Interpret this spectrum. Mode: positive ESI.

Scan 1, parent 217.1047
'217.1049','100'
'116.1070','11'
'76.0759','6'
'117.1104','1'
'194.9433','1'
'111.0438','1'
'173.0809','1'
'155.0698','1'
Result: Ion formula probably C9H14N4NaO+. A better scan would help confirm this. Retention time: 0.5 min.

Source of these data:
Source given for the study: environmental samples
MS platform: Q Exactive
Preparation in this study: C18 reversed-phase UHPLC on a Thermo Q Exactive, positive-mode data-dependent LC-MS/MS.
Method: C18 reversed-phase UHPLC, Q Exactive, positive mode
Data set: EMP 500 Metabolomics
